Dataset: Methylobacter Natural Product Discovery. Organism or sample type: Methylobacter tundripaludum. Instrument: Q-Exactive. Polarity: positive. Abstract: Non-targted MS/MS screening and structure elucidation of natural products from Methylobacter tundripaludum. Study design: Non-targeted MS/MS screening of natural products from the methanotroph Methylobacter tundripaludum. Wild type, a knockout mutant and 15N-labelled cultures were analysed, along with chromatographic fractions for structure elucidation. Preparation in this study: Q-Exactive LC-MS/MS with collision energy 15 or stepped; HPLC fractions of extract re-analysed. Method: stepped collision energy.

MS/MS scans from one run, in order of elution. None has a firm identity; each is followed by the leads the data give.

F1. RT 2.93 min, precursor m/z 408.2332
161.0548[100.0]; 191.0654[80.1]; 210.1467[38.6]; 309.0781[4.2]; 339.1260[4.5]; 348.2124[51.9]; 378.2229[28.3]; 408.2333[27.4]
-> Precursor loses CH2O to 378.2229, C2H4O2 to 348.2124. No formula scored well. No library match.

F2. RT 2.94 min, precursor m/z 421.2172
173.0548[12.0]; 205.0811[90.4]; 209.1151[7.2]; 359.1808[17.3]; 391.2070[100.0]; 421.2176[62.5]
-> Precursor loses CH2O to 391.2070. Low-mass fragments fit 173.0548 C6H9N2O4+. No formula scored well. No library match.

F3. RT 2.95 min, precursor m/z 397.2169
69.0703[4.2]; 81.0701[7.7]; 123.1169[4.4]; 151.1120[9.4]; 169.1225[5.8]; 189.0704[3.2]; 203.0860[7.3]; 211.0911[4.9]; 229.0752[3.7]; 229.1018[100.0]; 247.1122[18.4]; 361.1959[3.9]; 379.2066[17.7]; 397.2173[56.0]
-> Precursor loses H2O to 379.2066. Candidate ion formulas, none certain: C28H29O2+ (92% of fragment height); C20H33N2O4S+ (96% of fragment height). Assuming C28H29O2+: peaks explained: 379.2066 C28H27O+, 247.1122 C18H15O+, 229.1018 C18H13+, 203.0860 C16H11+, 169.1225 C10H17O2+, 151.1120 C10H15O+, 123.1169 C9H15+, 81.0701 C6H9+, 69.0703 C5H9+. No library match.

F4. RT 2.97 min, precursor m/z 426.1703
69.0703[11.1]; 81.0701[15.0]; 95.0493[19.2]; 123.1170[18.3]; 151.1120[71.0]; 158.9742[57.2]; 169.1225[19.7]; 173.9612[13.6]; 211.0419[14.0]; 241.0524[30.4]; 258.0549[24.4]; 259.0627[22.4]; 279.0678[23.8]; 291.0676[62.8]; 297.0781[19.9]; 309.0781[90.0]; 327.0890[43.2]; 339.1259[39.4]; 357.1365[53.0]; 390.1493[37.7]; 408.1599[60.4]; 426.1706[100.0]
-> Precursor loses H2O to 408.1599, 2 H2O to 390.1493. Candidate ion formulas, none certain: C27H24NO4+ (90% of fragment height); C19H28N3O6S+ (100% of fragment height). Assuming C27H24NO4+: fragments: 408.1599 C27H22NO3+, 390.1493 C27H20NO2+, 151.1120 C10H15O+, 123.1170 C9H15+, 95.0493 C6H7O+, 81.0701 C6H9+, 69.0703 C5H9+. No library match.

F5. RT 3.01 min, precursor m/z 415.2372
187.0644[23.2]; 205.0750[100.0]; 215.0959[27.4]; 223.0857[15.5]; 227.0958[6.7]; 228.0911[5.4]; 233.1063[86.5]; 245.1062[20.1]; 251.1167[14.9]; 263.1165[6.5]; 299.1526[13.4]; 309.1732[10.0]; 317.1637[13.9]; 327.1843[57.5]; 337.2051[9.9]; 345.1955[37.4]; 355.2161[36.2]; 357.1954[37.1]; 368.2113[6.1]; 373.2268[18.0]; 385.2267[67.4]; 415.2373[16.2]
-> Precursor loses CH2O to 385.2267, C2H2O to 373.2268, C2H4O2 to 355.2161. Candidate ion formulas, none certain: C19H35N4O4S+ (100% of fragment height). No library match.

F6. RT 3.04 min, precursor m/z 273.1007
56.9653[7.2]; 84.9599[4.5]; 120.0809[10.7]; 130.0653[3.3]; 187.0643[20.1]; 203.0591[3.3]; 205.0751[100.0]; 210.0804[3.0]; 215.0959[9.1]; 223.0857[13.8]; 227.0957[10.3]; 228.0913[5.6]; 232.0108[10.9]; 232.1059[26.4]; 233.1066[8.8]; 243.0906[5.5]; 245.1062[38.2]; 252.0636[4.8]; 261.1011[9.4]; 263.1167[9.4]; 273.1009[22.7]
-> Precursor loses CO to 245.1062, CH2O2 to 227.0957. Low-mass fragments fit 120.0809 C8H10N+. No formula scored well. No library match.

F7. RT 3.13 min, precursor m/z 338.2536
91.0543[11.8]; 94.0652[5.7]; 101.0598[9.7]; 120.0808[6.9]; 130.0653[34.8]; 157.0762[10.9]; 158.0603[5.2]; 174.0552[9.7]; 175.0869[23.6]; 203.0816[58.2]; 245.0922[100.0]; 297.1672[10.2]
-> Low-mass fragments fit 130.0653 C9H8N+, 120.0808 C8H10N+, 101.0598 C5H9O2+, 94.0652 C6H8N+, 91.0543 C7H7+. Possible markers: 130.0653 (indole methylene). No formula scored well. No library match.

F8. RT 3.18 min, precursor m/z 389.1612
130.0653[100.0] <C9H8N+>; 170.0602[3.9]; 242.0926[7.1] <C13H12N3O2+>; 258.0873[4.0]; 260.1030[7.7] <C13H14N3O3+>; 371.1508[13.9] <C22H19N4O2+>; 389.1614[45.6] <precursor>
-> Likely formula C22H20N4O3 ([M+H]+, ion C22H21N4O3+).
Ranked candidates for C22H20N4O3 [M+H]+: O=C1NC(Cc2c[nH]c3ccccc23)C(=O)N2C1CC1(O)c3ccccc3NC21: 39%; not listed: 61%

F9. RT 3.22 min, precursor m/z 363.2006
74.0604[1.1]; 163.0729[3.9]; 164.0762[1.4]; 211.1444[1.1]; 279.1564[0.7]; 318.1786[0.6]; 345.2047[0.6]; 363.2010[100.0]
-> Precursor loses CH3NO to 318.1786. Low-mass fragments fit 74.0604 C3H8NO+. No formula scored well. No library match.

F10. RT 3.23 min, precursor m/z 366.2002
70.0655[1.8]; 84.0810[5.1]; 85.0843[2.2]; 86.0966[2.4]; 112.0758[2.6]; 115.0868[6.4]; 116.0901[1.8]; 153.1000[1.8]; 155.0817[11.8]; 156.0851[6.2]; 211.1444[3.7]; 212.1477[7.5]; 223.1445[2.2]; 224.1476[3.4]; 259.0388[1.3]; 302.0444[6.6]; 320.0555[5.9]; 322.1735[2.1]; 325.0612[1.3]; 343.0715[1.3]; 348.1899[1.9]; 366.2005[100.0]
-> Precursor loses H2O to 348.1899. Low-mass fragments fit 155.0817 C7H11N2O2+, 115.0868 C5H11N2O+, 112.0758 C6H10NO+, 86.0966 C5H12N+, 84.0810 C5H10N+, 70.0655 C4H8N+. Possible markers: 86.0966 (leucine or isoleucine immonium), 84.0810 (lysine or pipecolate immonium), 70.0655 (proline immonium). No formula scored well. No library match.

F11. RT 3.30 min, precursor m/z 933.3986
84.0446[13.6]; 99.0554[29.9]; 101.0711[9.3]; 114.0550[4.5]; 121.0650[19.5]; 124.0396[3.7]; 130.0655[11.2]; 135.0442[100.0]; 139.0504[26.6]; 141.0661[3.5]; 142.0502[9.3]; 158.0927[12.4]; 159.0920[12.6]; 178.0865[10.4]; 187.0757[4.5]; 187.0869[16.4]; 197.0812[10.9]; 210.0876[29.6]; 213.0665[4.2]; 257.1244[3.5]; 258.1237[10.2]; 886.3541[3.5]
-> Low-mass fragments fit 159.0920 C10H11N2+, 142.0502 C6H8NO3+, 139.0504 C6H7N2O2+, 130.0655 C9H8N+, 121.0650 C8H9O+, 101.0711 C4H9N2O+, 99.0554 C4H7N2O+, 84.0446 C4H6NO+. No formula scored well. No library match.

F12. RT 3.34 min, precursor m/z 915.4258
84.0446[30.9] <C4H6NO+>; 99.0554[100.0] <C4H7N2O+>; 121.0649[77.5] <C8H9O+>; 130.0653[30.4] <C9H8N+>; 135.0442[21.0] <C8H7O2+>; 135.0806[14.7] <C9H11O+>; 139.0503[39.5] <C6H7N2O2+>; 142.0501[19.8] <C6H8NO3+>; 147.0806[54.1] <C10H11O+>; 158.0925[17.0] <C6H12N3O2+>; 159.0767[15.1] <C6H11N2O3+>; 159.0919[33.2] <C10H11N2+>; 170.0603[21.5] <C11H8NO+>; 173.0965[13.7] <C12H13O+>; 175.0754[31.6] <C11H11O2+>; 187.0867[39.8] <C11H11N2O+>; 201.0911[12.9] <C13H13O2+>; 210.0877[16.5] <C9H12N3O3+>; 230.1292[13.0] <C13H16N3O+>; 258.1240[19.2] <C14H16N3O2+>; 286.1800[18.0] <C18H24NO2+>; 309.1480[14.7] <C20H21O3+>
-> Likely formula C46H58N8O12 ([M+H]+, ion C46H59N8O12+).

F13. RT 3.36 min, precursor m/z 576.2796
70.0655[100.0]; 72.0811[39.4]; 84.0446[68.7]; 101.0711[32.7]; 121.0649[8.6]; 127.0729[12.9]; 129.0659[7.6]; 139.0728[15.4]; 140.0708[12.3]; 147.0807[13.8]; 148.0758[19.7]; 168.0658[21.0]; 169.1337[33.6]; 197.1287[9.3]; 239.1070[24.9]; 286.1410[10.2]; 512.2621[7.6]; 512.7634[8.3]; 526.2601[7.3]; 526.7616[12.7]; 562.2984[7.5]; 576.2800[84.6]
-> Low-mass fragments fit 169.1337 C9H17N2O+, 168.0658 C8H10NO3+, 140.0708 C7H10NO2+, 129.0659 C5H9N2O2+, 121.0649 C8H9O+, 101.0711 C4H9N2O+, 84.0446 C4H6NO+, 72.0811 C4H10N+, 70.0655 C4H8N+. Possible markers: 84.0446 (glutamate or glutamine fragment), 70.0655 (proline immonium). No formula scored well. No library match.

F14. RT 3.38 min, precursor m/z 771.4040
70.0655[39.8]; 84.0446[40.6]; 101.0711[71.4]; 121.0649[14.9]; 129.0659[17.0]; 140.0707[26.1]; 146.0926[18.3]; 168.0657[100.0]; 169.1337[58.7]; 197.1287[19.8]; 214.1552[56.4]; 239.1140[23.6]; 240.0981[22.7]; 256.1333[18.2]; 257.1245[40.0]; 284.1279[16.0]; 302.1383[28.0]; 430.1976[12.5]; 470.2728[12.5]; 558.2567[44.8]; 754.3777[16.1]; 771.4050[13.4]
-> Precursor loses NH3 to 754.3777. Low-mass fragments fit 169.1337 C9H17N2O+, 168.0657 C8H10NO3+, 140.0707 C7H10NO2+, 129.0659 C5H9N2O2+, 121.0649 C8H9O+, 101.0711 C4H9N2O+, 84.0446 C4H6NO+, 70.0655 C4H8N+. Possible markers: 84.0446 (glutamate or glutamine fragment), 70.0655 (proline immonium). No formula scored well. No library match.

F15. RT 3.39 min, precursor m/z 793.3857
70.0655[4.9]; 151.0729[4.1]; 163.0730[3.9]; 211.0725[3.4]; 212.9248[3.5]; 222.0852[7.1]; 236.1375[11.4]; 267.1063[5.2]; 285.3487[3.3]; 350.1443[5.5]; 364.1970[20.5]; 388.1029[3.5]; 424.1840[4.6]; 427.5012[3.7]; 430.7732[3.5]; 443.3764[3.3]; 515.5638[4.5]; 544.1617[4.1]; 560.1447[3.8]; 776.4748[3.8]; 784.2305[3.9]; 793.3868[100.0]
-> Low-mass fragments fit 70.0655 C4H8N+. Possible markers: 70.0655 (proline immonium). No formula scored well. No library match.
